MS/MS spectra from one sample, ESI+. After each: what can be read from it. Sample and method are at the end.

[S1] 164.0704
above 50% of base peak: m/z 164.0700 [C9H10NO2+ precursor]
15-50%: m/z 105.0696 [C8H9+ loss of CHNO2],123.0438 [C7H7O2+ loss of C2H3N]
4-15%: m/z 79.0541 [C6H7+ loss of C3H3NO2],91.0540 [C7H7+ loss of C2H3NO2],93.0697 [C7H9+ loss of C2HNO2],119.0853,122.0961,135.0803,147.0439 [C9H7O2+ loss of NH3]
What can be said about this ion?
Ion formula probably C9H10NO2+. Confidence 0.78. tR 2.3 min.

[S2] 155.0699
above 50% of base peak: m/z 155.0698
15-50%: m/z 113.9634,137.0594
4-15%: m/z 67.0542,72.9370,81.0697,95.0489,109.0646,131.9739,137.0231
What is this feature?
Neutral losses: H2O to 137.0594, CH2O2 to 109.0646, C2H4O2 to 95.0489, C2H2O3 to 81.0697. Low-mass fragments fit 137.0594 C8H9O2+, 109.0646 C7H9O+, 95.0489 C6H7O+, 81.0697 C6H9+, 67.0542 C5H7+. Formula: undetermined. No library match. tR 2.3 min.

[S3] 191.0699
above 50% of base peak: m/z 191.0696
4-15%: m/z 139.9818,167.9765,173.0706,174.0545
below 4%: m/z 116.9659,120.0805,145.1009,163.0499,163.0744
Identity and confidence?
Formula: undetermined. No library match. tR 2.3 min.

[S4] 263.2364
above 50% of base peak: m/z 241.0377,263.2364 [C18H31O+ precursor]
15-50%: m/z 67.0542 [C5H7+],81.0697 [C6H9+],95.0853 [C7H11+],109.1010 [C8H13+],133.1009 [C10H13+],147.1165 [C11H15+],223.0271,245.2258 [C18H29+ loss of H2O]
Best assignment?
Composition C18H31O+; not identified further. Confidence 1.00. tR 2.3 min.

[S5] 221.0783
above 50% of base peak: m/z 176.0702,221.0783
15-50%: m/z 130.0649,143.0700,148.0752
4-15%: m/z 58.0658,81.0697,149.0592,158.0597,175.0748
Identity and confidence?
Ion formula probably C10H14NaO4+. This scan alone may not settle the call. Much of the strong signal is not assigned to this ion. tR 2.3 min.

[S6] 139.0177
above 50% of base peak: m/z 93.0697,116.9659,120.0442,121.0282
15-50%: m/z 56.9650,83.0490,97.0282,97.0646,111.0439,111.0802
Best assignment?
Formula: undetermined. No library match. tR 2.3 min.

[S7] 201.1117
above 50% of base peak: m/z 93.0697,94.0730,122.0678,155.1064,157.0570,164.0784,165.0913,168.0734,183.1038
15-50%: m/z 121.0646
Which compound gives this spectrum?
Likely formula C10H16O4 ([M+H]+, ion C10H17O4+). tR 2.3 min.

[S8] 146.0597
above 50% of base peak: m/z 146.0597 [C9H8NO+ precursor]
15-50%: m/z 118.0649 [C8H8N+ loss of CO]
4-15%: m/z 91.0540 [C7H7+ loss of C2HNO],100.1118,122.0189,128.0492 [C9H6N+ loss of H2O]
below 4%: m/z 103.0540 [C8H7+ loss of HNCO],117.0698,119.0489 [C8H7O+ loss of HCN],119.0854
What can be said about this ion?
Ion formula probably C9H8NO+. Confidence 0.88. tR 2.4 min.

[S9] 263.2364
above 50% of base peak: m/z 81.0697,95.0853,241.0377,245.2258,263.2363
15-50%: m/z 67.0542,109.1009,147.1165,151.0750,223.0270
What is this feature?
Neutral losses: H2O to 245.2258. Low-mass fragments fit 147.1165 C11H15+, 109.1009 C8H13+, 95.0853 C7H11+, 81.0697 C6H9+, 67.0542 C5H7+. Formula: undetermined. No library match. tR 2.5 min.

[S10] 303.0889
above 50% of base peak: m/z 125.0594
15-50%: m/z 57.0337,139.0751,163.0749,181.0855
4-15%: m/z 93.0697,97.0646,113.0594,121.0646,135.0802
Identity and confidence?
Formula candidates: C13H19O6S+ 0.72. The first would be C13H18O6S as [M+H]+. Under C13H19O6S+: fragments: 181.0855 C10H13O3+, 163.0749 C10H11O2+, 139.0751 C8H11O2+, 135.0802 C9H11O+, 125.0594 C7H9O2+, 121.0646 C8H9O+, 113.0594 C6H9O2+, 97.0646 C6H9O+, 93.0697 C7H9+, 57.0337 C3H5O+. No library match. tR 2.5 min.

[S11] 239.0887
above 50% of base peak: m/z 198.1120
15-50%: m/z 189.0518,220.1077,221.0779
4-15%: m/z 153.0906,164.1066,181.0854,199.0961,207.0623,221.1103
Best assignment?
Composition C10H16NaO5+; not identified further. Another ion of the same compound would help confirm this. Much of the strong signal is not assigned to this ion. tR 2.5 min.

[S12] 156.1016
above 50% of base peak: m/z 58.0653 [C3H8N+ loss of C5H6O2],81.0697 [C6H9+ loss of C2H5NO2],86.0962 [C5H12N+ loss of C3H2O2],128.1068 [C7H14NO+ loss of CO],137.0595,156.1015 [C8H14NO2+ precursor]
15-50%: m/z 67.0542 [C5H7+ loss of C3H7NO2],95.0490 [C6H7O+ loss of C2H7NO],97.0647 [C6H9O+ loss of C2H5NO],109.0646 [C7H9O+ loss of CH5NO]
What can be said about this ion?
[M+H]+ of C8H13NO2; a weak lead is Bemegride, CCC1(C)CC(=O)NC(=O)C1 or something close to it. Confidence 0.54. tR 2.6 min.
Structure candidates for C8H13NO2 [M+H]+, most likely first: Bemegride, CCC1(C)CC(=O)NC(=O)C1, p=0.34 | 3,3-diethylpyrrolidine-2,5-dione, CCC1(CC)CC(=O)NC1=O, p=0.05 | none of these, p=0.61

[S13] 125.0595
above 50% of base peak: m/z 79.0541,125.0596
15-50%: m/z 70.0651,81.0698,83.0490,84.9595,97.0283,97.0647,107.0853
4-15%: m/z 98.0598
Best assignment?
Neutral losses: CO to 97.0647, C2H2O to 83.0490, CO2 to 81.0698, CH2O2 to 79.0541. Low-mass fragments fit 97.0647 C6H9O+, 97.0283 C5H5O2+, 83.0490 C5H7O+, 81.0698 C6H9+, 79.0541 C6H7+. Formula: undetermined. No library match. tR 2.6 min.

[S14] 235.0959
above 50% of base peak: m/z 217.0851 [C13H13O3+ loss of H2O],235.0964 [C13H15O4+ precursor]
15-50%: m/z 151.0728,161.0957 [C11H13O+ loss of C2H2O3],175.0750 [C11H11O2+ loss of C2H4O2],189.0899 [C12H13O2+ loss of CH2O2],191.0697 [C11H11O3+ loss of C2H4O],195.0648 [C10H11O4+ loss of C3H4]
4-15%: m/z 185.0599 [C12H9O2+ loss of CH6O2],217.0516
Identity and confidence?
Likely formula C13H14O4 ([M+H]+, ion C13H15O4+). Confidence 0.81. tR 2.6 min.

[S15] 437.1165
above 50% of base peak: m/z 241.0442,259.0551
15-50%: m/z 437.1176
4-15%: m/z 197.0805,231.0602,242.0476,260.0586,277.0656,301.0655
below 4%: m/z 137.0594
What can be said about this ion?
Formula: undetermined. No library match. tR 2.6 min.

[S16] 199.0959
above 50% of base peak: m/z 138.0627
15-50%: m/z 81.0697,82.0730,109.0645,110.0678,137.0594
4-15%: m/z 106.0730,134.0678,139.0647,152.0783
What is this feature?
Likely formula C10H14O4 ([M+H]+, ion C10H15O4+). tR 2.7 min.

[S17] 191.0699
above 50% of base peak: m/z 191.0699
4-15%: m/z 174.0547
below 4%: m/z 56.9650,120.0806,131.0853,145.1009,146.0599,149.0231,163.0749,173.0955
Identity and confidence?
Low-mass fragments fit 131.0853 C10H11+. Formula: undetermined. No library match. tR 2.7 min.

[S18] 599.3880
above 50% of base peak: m/z 184.1692 [C11H22NO+],216.1226 [C10H18NO4+],298.2005 [C16H28NO4+],599.3886 [C31H55N2O9+ precursor]
15-50%: m/z 84.0806 [C5H10N+],123.1165 [C9H15+],159.0648 [C7H11O4+]
4-15%: m/z 166.1586 [C11H20N+],202.1070 [C9H16NO4+],285.1802 [C14H25N2O4+]
What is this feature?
Ion formula probably C31H55N2O9+. Confidence 0.67. tR 2.7 min.

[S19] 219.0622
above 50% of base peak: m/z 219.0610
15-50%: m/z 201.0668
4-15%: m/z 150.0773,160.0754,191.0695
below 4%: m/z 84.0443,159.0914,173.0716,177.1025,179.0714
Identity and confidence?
Ion formula probably C10H12NaO4+. This scan alone may not settle the call. tR 2.7 min.

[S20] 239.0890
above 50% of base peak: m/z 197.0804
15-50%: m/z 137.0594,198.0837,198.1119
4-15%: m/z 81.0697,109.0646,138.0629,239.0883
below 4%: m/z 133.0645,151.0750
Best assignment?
Low-mass fragments fit 109.0646 C7H9O+, 81.0697 C6H9+. Formula candidates: C10H16NaO5+ 0.09. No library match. tR 2.8 min.

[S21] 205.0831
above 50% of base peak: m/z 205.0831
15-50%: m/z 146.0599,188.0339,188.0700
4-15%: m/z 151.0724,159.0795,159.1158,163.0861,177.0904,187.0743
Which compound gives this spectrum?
Ion formula probably C10H14NaO3+. This scan alone may not settle the call. tR 2.9 min.

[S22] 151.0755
above 50% of base peak: m/z 110.0598,151.0746 [C9H11O2+ precursor]
15-50%: m/z 81.0697 [C6H9+ loss of C3H2O2],95.0853 [C7H11+ loss of C2O2],105.0697 [C8H9+ loss of CH2O2],109.0646 [C7H9O+ loss of C2H2O],123.0801 [C8H11O+ loss of CO],133.0645 [C9H9O+ loss of H2O]
4-15%: m/z 79.0541 [C6H7+ loss of C3H4O2],107.0853 [C8H11+ loss of CO2]
Which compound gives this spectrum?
Composition C9H11O2+; not identified further. Confidence 1.00. tR 2.9 min.

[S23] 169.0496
above 50% of base peak: m/z 169.0492 [C8H9O4+ precursor]
15-50%: m/z 79.0541 [C6H7+ loss of C2H2O4],123.0438 [C7H7O2+ loss of CH2O2],151.0750
4-15%: m/z 81.0697 [C6H9+ loss of C2O4],95.0490 [C6H7O+ loss of C2H2O3],107.0490 [C7H7O+ loss of CH2O3],109.0282 [C6H5O2+ loss of C2H4O2],123.0802,151.0387 [C8H7O3+ loss of H2O]
Identity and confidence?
Likely formula C8H8O4 ([M+H]+, ion C8H9O4+). Confidence 0.82. tR 2.9 min.
Structure candidates for C8H8O4 [M+H]+, most likely first: Norcantharidin, O=C1OC(=O)C2C3CCC(O3)C12, p=0.10 | 5,7,9-trioxatricyclo[6.3.0.02,6]undec-10-en-4-one, O=C1CC2C(O1)OC1OC=CC12, p=0.04 | none of these, p=0.86

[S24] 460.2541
above 50% of base peak: m/z 216.1225 [C10H18NO4+]
15-50%: m/z 123.1165 [C9H15+],159.0647 [C7H11O4+],246.1330 [C11H20NO5+],460.2528 [C22H38NO9+ precursor]
4-15%: m/z 81.0697 [C6H9+],84.0806 [C5H10N+],102.0911 [C5H12NO+],115.0387 [C5H7O3+],145.0492 [C6H9O4+]
What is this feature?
Ion formula probably C22H38NO9+. Confidence 0.87. tR 3.0 min.

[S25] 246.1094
above 50% of base peak: m/z 70.0650 [C4H8N+],205.0827 [C10H14NaO3+ loss of C2H3N]
15-50%: m/z 120.0805 [C8H10N+],154.0733,211.0961
4-15%: m/z 71.0683,121.0839,172.1116 [C12H14N+ loss of H3NaO3],206.0866,217.1332
What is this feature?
Ion formula probably C12H17NNaO3+. Another ion of the same compound would help confirm this. Confidence 0.85. tR 3.0 min.

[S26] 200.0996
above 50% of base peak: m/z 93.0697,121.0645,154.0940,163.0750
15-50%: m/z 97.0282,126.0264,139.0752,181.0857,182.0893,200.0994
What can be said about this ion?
Likely formula C10H14O4 ([M+H]+, ion C10H15O4+). The selected precursor is its M+1 isotope peak. Confidence 0.89. tR 3.0 min.

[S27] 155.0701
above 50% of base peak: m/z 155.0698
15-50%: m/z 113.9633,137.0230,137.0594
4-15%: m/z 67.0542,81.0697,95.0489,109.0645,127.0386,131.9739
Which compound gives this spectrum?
Neutral losses: H2O to 137.0594, CH2O2 to 109.0645, C2H4O2 to 95.0489, C2H2O3 to 81.0697. Low-mass fragments fit 127.0386 C6H7O3+, 109.0645 C7H9O+, 95.0489 C6H7O+, 81.0697 C6H9+, 67.0542 C5H7+. Formula: undetermined. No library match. tR 3.0 min.

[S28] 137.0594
above 50% of base peak: m/z 120.0441,137.0593 [C8H9O2+ precursor]
15-50%: m/z 79.0540 [C6H7+ loss of C2H2O2],81.0697 [C6H9+ loss of C2O2],109.0645 [C7H9O+ loss of CO],127.0386
4-15%: m/z 67.0542 [C5H7+ loss of C3H2O2],91.0540 [C7H7+ loss of CH2O2],107.0488 [C7H7O+ loss of CH2O],119.0488 [C8H7O+ loss of H2O]
What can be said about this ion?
Composition C8H9O2+; not identified further. Confidence 1.00. tR 3.1 min.

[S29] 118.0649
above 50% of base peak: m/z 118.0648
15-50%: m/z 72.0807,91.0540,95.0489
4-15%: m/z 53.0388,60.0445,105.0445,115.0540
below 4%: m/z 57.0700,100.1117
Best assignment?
Composition C8H8N+; not identified further. tR 3.2 min.

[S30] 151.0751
above 50% of base peak: m/z 110.0598,151.0748 [C9H11O2+ precursor]
15-50%: m/z 81.0697 [C6H9+ loss of C3H2O2],95.0853 [C7H11+ loss of C2O2],105.0696 [C8H9+ loss of CH2O2],109.0645 [C7H9O+ loss of C2H2O],123.0801 [C8H11O+ loss of CO]
4-15%: m/z 79.0541 [C6H7+ loss of C3H4O2],111.0438 [C6H7O2+ loss of C3H4],133.0645 [C9H9O+ loss of H2O]
What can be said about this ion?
Composition C9H11O2+; not identified further. Confidence 0.94. tR 3.3 min.

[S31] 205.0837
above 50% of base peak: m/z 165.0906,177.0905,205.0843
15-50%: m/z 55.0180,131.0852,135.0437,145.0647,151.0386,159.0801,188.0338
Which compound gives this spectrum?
Low-mass fragments fit 131.0852 C10H11+, 55.0180 C3H3O+. Formula: undetermined. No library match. tR 3.4 min.

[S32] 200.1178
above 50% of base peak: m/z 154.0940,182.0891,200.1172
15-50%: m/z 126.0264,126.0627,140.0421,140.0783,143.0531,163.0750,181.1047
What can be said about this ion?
Formula: undetermined. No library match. tR 3.5 min.

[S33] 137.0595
above 50% of base peak: m/z 137.0595 [C8H9O2+ precursor]
15-50%: m/z 81.0697 [C6H9+ loss of C2O2],120.0442
4-15%: m/z 67.0535 [C5H7+ loss of C3H2O2],91.0540 [C7H7+ loss of CH2O2],95.0489 [C6H7O+ loss of C2H2O],109.0282 [C6H5O2+ loss of C2H4],109.0646 [C7H9O+ loss of CO],119.0489 [C8H7O+ loss of H2O],127.0387
Which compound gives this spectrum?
Composition C8H9O2+; not identified further. Confidence 1.00. tR 3.6 min.

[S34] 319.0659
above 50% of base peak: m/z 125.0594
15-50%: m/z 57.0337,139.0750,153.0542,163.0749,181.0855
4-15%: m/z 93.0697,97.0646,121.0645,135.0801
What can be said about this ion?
Low-mass fragments fit 153.0542 C8H9O3+, 125.0594 C7H9O2+, 97.0646 C6H9O+, 93.0697 C7H9+, 57.0337 C3H5O+. Formula candidates: C12H15O10+ 0.32. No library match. tR 3.8 min.

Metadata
Species: Alternaria
Instrument: Q Exactive
Extract: ethyl acetate
Time: 3 weeks
Material: fungal culture extract
Method: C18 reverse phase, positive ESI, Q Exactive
Title: Chemical and Genetic Fungal Diversity
Keywords: LCMS, ALTERNARIA
